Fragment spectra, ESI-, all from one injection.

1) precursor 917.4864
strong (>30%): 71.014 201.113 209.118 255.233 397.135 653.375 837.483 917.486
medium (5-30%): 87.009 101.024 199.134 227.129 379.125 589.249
Fragments with one fitting formula: 101.024 C4H5O3-, 87.009 C3H3O3-, 71.014 C3H3O2-. Formula: undetermined. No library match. Energy setting: 27.5.

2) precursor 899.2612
strong (>30%): 93.035 [C6H5O-] 173.045 [C7H9O5-] 431.098 467.156 [C22H27O11-]
medium (5-30%): 87.009 [C3H3O3-] 111.045 [C6H7O2-] 134.037 [C8H6O2-•] 135.045 [C8H7O2-] 178.027 [C9H6O4-•] 255.030 284.033 [C15H8O6-•] 285.040 [C15H9O6-] 293.103 [C15H17O6-] 449.145 [C22H25O10-]
Best ion formula, uncertain: C43H47O21-. Likely class: Flavonoids. (p = 0.81). Energy setting: 27.5.

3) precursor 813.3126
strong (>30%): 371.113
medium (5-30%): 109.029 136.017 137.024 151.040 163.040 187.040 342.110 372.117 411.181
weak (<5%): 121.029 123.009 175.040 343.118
Likely formula C45H50O14 ([M-H]-, ion C45H49O14-). Energy setting: 27.5.

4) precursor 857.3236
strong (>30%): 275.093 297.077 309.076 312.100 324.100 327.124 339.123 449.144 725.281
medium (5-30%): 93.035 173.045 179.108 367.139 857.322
Precursor loses C5H8O4 to 725.281. Fragments with one fitting formula: 93.035 C6H5O-. Formula: undetermined. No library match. Energy setting: 27.5.

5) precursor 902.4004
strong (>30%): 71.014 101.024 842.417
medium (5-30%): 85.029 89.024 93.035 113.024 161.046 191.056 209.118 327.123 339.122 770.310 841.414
Fragments with one fitting formula: 113.024 C5H5O3-, 101.024 C4H5O3-, 93.035 C6H5O-, 89.024 C3H5O3-, 85.029 C4H5O2-, 71.014 C3H3O2-. Formula: undetermined. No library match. Energy setting: 27.5.

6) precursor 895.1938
strong (>30%): 255.030 284.033 [C15H8O6-•] 447.093 [C21H19O11-]
medium (5-30%): 227.035 [C13H7O4-] 256.036 285.040 448.096
Best ion formula, uncertain: C42H39O22-. Likely class: Flavonoids. (p = 0.89). Energy setting: 27.5.

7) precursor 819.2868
strong (>30%): 59.014 [C2H3O2-] 123.009 136.017 [C7H4O3-•] 151.040 [C8H7O3-] 177.056 [C10H9O3-] 356.126 [C20H20O6-•] 357.134 [C20H21O6-] 371.113 [C20H19O7-] 729.255 [C40H41O13- (loss of C3H6O3)]
medium (5-30%): 123.045 [C7H7O2-] 162.032 [C9H6O3-•] 193.050 [C10H9O4-] 730.258 759.268 [C41H43O14- (loss of C2H4O2)]
Best ion formula, uncertain: C43H47O16-. (p = 0.77). Energy setting: 27.5.

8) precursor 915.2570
strong (>30%): 300.027 [C15H8O7-•] 301.035 447.093 [C21H19O11-]
medium (5-30%): 93.035 [C6H5O-] 134.037 151.004 173.046 [C7H9O5-] 191.056 [C7H11O6-] 255.030 271.025 293.104 [C15H17O6-] 448.096 467.156 [C22H27O11-]
weak (<5%): 243.029
[M-H]- of C43H48O22; a weak lead is CC1OC(OCC2OC(Oc3c(-c4ccc(O)c(O)c4)oc4cc(O)cc(O)c4c3=O)C(O)C(OC(=O)C=Cc3ccc(O)cc3)C2O)C(O)C(OC2OC(CO)C(C)C(O)C2O)C1O or something close to it. (p = 0.50). Energy setting: 27.5.

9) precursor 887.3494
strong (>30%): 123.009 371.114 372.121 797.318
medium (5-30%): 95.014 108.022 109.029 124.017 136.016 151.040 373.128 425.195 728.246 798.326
Fragments with one fitting formula: 95.014 C5H3O2-. Formula: undetermined. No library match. Energy setting: 27.5.

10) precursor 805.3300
strong (>30%): 773.303 [C40H45N4O12- (loss of CH4O)] 805.330 [precursor]
medium (5-30%): 59.014 [C2H3O2-] 71.014 [C3H3O2-] 89.024 [C3H5O3-] 101.024 [C4H5O3-] 120.082 [C8H10N-] 122.061 [C7H8NO-] 134.061 [C8H8NO-] 264.090 265.097 279.114 651.243 774.306
[M-H]- of C41H50N4O13; a weak lead is C=CC1=C(C)C(Cc2[nH]c(C3c4[nH]c(Cc5[nH]c(C=O)c(C)c5CCOC5OC(CO)C(O)C(O)C5O)c(C)c4C(=O)C3C(=O)OC)c(CCC(=O)O)c2C)NC1=O or something close to it. Likely class: Tetrapyrroles and derivatives. (p = 0.62). Energy setting: 27.5.
Possible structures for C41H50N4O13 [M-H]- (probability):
C=CC1=C(C)C(Cc2[nH]c(C3c4[nH]c(Cc5[nH]c(C=O)c(C)c5CCOC5OC(CO)C(O)C(O)C5O)c(C)c4C(=O)C3C(=O)OC)c(CCC(=O)O)c2C)NC1=O: 62%
something else: 38%

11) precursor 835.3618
strong (>30%): 59.014 [C2H3O2-]
medium (5-30%): 71.014 [C3H3O2-] 73.029 [C3H5O2-] 85.030 [C4H5O2-] 89.024 [C3H5O3-] 101.024 [C4H5O3-] 113.024 [C5H5O3-] 159.066 [C7H11O4-] 161.046 [C6H9O5-] 313.166 [C16H25O6-] 331.176 [C16H27O7-] 373.187 [C18H29O8-]
weak (<5%): 83.014 291.108 [C12H19O8-]
Best ion formula, uncertain: C38H59O20-. (p = 0.57). Energy setting: 27.5.

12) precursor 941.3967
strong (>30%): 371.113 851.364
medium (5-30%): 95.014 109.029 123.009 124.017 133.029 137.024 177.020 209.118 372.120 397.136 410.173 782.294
Fragments with one fitting formula: 109.029 C6H5O2-, 95.014 C5H3O2-. Formula: undetermined. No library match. Energy setting: 27.5.

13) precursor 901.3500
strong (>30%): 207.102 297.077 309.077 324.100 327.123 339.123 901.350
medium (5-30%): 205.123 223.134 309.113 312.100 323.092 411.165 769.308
Precursor loses C5H8O4 to 769.308. Formula: undetermined. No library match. Energy setting: 27.5.

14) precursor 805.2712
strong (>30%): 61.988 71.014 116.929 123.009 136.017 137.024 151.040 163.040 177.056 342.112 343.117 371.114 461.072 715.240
Fragments with one fitting formula: 137.024 C7H5O3-, 71.014 C3H3O2-. Formula: undetermined. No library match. Energy setting: 27.5.

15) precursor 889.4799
strong (>30%): 171.103 [C9H15O3-] 277.217 [C18H29O2-] 397.135
medium (5-30%): 71.014 [C3H3O2-] 85.029 [C4H5O2-] 89.024 [C3H5O3-] 101.024 [C4H5O3-] 113.025 [C5H5O3-] 125.025 [C6H5O3-] 379.125 [C15H23O11-] 415.145 [C15H27O13-] 551.234 [C24H39O14-] 569.244
weak (<5%): 235.082 [C9H15O7-]
Best ion formula, uncertain: C44H73O18-. (p = 0.64). Energy setting: 27.5.

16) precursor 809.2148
strong (>30%): 133.030 [C8H5O2-] 177.019 [C9H5O4-] 178.027 [C9H6O4-•] 193.051 [C10H9O4-] 369.098 [C20H17O7-]
medium (5-30%): 93.035 [C6H5O-] 105.035 [C7H5O-] 134.038 [C8H6O2-•] 135.045 [C8H7O2-] 137.024 [C7H5O3-] 173.045 [C7H9O5-] 179.035 [C9H7O4-] 351.072 765.224 [C35H41O19- (loss of CO2)]
Best ion formula, uncertain: C36H41O21-. (p = 0.57). Energy setting: 27.5.

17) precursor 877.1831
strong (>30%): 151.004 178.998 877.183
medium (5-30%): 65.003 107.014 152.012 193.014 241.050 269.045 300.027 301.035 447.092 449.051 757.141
Formula: undetermined. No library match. Energy setting: 27.5.

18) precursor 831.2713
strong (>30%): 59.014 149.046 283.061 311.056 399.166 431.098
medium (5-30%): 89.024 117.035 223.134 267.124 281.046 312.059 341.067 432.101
Fragments with one fitting formula: 89.024 C3H5O3-, 59.014 C2H3O2-. Formula: undetermined. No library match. Energy setting: 27.5.

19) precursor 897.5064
strong (>30%): 71.014 [C3H3O2-] 171.103 [C9H15O3-] 255.233 [C16H31O2-] 397.135 [C15H25O12-]
medium (5-30%): 89.024 [C3H5O3-] 101.024 [C4H5O3-] 113.024 [C5H5O3-] 199.098 [C10H15O4-] 201.113 [C10H17O4-] 207.103 [C12H15O3-] 225.113 [C12H17O4-] 415.145 861.484 897.507 [precursor]
Likely formula C43H78O19 ([M-H]-, ion C43H77O19-). (p = 0.80). Energy setting: 27.5.

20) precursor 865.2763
strong (>30%): 300.027 [C15H8O7-•] 301.035 447.093 [C21H19O11-]
medium (5-30%): 151.004 255.030 271.025 448.096
weak (<5%): 107.014 163.004 178.998 243.030 [C13H7O5-] 272.029 302.038
Best ion formula, uncertain: C40H49O21-. (p = 0.51). Energy setting: 27.5.

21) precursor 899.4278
strong (>30%): 71.014 [C3H3O2-] 101.024 [C4H5O3-] 839.406
medium (5-30%): 73.029 [C3H5O2-] 83.014 [C4H3O2-] 85.030 [C4H5O2-] 89.024 [C3H5O3-] 99.009 [C4H3O3-] 113.024 [C5H5O3-] 125.024 [C6H5O3-] 161.046 [C6H9O5-] 515.302 [C30H43O7-] 677.354 [C36H53O12-] 840.409
The ion is C44H67O19-. (p = 0.99). Energy setting: 27.5.

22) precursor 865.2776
strong (>30%): 300.027 [C15H8O7-•] 301.035 447.093 [C21H19O11-]
medium (5-30%): 151.004 255.030 271.025 448.096
weak (<5%): 121.030 163.004 178.999 243.029 272.029 302.039
Best ion formula, uncertain: C40H49O21-. (p = 0.51). Energy setting: 27.5.

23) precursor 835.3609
strong (>30%): 59.014 [C2H3O2-]
medium (5-30%): 71.014 [C3H3O2-] 73.030 [C3H5O2-] 89.024 [C3H5O3-] 101.024 [C4H5O3-] 113.025 [C5H5O3-] 373.187 [C18H29O8-]
weak (<5%): 83.014 [C4H3O2-] 85.030 119.035 149.046 161.046 [C6H9O5-] 313.166 331.177
Best ion formula, uncertain: C38H59O20-. (p = 0.57). Energy setting: 27.5.

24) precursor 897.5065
strong (>30%): 71.014 [C3H3O2-] 171.103 [C9H15O3-] 255.233 [C16H31O2-] 397.135 [C15H25O12-]
medium (5-30%): 89.024 [C3H5O3-] 101.024 [C4H5O3-] 113.024 [C5H5O3-] 199.098 [C10H15O4-] 201.113 [C10H17O4-] 207.103 [C12H15O3-] 225.113 [C12H17O4-] 415.145 [C15H27O13-] 861.486 [C43H73O17- (loss of 2 H2O)] 897.504 [precursor]
Likely formula C43H78O19 ([M-H]-, ion C43H77O19-). (p = 0.80). Energy setting: 27.5.

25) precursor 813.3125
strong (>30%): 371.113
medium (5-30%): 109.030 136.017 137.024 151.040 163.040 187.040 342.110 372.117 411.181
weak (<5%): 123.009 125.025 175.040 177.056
Likely formula C45H50O14 ([M-H]-, ion C45H49O14-). Energy setting: 27.5.

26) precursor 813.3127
strong (>30%): 371.113 [C20H19O7-]
medium (5-30%): 109.030 [C6H5O2-] 123.009 125.024 [C6H5O3-] 136.017 137.025 [C7H5O3-] 151.040 [C8H7O3-] 163.040 [C9H7O3-] 187.040 [C11H7O3-] 342.110 372.117 411.181 [C24H27O6-]
weak (<5%): 175.040 [C10H7O3-] 177.056
Likely formula C45H50O14 ([M-H]-, ion C45H49O14-). (p = 0.77). Energy setting: 27.5.

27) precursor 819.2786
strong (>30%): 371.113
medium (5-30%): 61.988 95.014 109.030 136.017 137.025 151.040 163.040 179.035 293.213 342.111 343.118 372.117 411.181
Fragments with one fitting formula: 109.030 C6H5O2-, 95.014 C5H3O2-. Formula: undetermined. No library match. Energy setting: 27.5.

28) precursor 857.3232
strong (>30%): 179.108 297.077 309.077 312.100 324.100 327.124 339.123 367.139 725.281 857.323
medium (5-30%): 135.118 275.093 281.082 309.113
Precursor loses C5H8O4 to 725.281. Fragments with one fitting formula: 135.118 C10H15-. Formula: undetermined. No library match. Energy setting: 27.5.

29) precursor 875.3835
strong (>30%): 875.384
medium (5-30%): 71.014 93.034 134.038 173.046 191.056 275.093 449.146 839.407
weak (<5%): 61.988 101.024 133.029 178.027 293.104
Precursor loses HCl to 839.407. Fragments with one fitting formula: 101.024 C4H5O3-, 93.034 C6H5O-, 71.014 C3H3O2-. Formula: undetermined. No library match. Energy setting: 27.5.

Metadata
Study organism: Zanthoxylum armatum
MS platform: Q Exactive
Title: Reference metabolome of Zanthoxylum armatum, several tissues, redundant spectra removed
